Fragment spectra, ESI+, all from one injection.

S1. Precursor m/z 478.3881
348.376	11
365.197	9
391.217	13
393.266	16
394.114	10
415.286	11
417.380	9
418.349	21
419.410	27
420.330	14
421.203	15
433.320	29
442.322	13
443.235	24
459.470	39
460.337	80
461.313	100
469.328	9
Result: Tentative composition C29H52NO4+. A better scan would help confirm this. Eluted at 30.5 min.

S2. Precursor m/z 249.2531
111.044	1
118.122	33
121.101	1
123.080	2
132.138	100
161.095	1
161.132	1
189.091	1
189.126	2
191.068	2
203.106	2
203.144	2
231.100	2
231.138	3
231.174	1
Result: Low-mass fragments fit 132.138 C7H18NO+, 118.122 C6H16NO+. Formula: undetermined. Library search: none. Eluted at 30.3 min.

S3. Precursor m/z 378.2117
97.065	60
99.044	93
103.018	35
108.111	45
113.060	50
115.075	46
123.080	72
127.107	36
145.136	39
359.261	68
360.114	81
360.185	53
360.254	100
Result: Tentative composition C17H32NO8+. This spectrum alone may not be enough to confirm it. Eluted at 29.9 min.

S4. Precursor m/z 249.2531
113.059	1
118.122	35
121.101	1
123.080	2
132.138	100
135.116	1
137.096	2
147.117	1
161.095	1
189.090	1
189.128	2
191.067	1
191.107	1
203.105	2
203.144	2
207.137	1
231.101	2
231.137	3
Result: Low-mass fragments fit 132.138 C7H18NO+, 118.122 C6H16NO+. Formula: undetermined. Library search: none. Eluted at 30.6 min.

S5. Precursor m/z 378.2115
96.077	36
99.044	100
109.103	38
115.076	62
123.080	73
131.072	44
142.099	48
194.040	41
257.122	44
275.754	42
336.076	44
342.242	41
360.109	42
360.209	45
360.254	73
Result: Tentative composition C17H32NO8+. A better scan would help confirm this. Eluted at 30.7 min.

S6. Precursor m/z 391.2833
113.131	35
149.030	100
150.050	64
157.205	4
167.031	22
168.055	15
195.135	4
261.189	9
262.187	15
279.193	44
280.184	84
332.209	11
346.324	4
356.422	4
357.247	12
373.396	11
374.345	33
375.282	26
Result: Tentative composition C24H39O4+. A better scan would help confirm this. Some main peaks are unassigned, so the spectrum may be mixed. Eluted at 30.4 min.

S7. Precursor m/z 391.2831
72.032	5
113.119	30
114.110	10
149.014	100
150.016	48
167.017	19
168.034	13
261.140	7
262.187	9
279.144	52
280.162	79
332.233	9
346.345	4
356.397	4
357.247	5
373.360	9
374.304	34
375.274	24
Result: The ion is C24H39O4+. A better scan would help confirm this. Some main peaks are unassigned, so the spectrum may be mixed. Eluted at 30.2 min.

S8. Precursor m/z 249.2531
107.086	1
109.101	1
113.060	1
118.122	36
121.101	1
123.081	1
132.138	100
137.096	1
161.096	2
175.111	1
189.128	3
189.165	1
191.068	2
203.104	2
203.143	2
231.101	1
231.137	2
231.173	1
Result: Low-mass fragments fit 132.138 C7H18NO+, 118.122 C6H16NO+. Formula: undetermined. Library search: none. Eluted at 30.0 min.

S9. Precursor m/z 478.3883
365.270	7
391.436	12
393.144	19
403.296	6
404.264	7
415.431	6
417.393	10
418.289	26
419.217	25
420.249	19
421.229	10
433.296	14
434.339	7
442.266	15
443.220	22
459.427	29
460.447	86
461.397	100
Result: Tentative composition C29H52NO4+. A better scan would help confirm this. Some main peaks are unassigned, so the spectrum may be mixed. Eluted at 30.3 min.

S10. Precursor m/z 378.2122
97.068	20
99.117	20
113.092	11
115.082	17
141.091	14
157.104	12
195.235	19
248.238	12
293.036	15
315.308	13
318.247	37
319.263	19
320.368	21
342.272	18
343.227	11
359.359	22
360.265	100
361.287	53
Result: Low-mass fragments fit 141.091 C8H13O2+, 99.117 C7H15+. Formula: undetermined. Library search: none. Eluted at 30.4 min.

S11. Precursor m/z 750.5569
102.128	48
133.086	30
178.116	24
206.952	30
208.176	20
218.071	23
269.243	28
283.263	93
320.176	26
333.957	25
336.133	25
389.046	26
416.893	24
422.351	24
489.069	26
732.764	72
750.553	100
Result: Low-mass fragments fit 133.086 C6H13O3+, 102.128 C6H16N+. Possible markers: 133.086 (polyethylene glycol unit). Formula: undetermined. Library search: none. Eluted at 30.7 min.

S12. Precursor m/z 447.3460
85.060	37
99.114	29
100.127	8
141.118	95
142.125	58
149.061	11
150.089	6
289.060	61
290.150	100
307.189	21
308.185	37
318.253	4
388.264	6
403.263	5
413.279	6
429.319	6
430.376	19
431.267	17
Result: Tentative composition C28H47O4+. A better scan would help confirm this. Some main peaks are unassigned, so the spectrum may be mixed. Eluted at 30.6 min.

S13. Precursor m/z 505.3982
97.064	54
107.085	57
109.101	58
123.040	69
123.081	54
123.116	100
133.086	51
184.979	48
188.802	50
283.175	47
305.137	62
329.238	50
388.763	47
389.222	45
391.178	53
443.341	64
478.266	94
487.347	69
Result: Tentative composition C30H53N2O4+. A better scan would help confirm this. Eluted at 30.1 min.

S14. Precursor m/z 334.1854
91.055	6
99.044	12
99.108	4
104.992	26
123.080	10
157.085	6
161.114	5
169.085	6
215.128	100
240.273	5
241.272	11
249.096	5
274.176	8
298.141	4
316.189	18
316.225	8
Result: Low-mass fragments fit 99.044 C5H7O2+. Tentative formulas, best first: C15H28NO7+ (score 0.29, explains 49%). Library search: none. Eluted at 29.9 min.

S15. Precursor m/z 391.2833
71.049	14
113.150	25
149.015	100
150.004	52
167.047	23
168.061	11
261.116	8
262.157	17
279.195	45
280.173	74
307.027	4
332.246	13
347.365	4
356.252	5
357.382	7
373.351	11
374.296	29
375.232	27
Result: Tentative composition C24H39O4+. Some main peaks are unassigned, so the spectrum may be mixed. Eluted at 29.8 min.

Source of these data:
MS platform: LTQ Velos ETD
Run type: blank
Method: LC-MS/MS lipidomics positive mode
Study: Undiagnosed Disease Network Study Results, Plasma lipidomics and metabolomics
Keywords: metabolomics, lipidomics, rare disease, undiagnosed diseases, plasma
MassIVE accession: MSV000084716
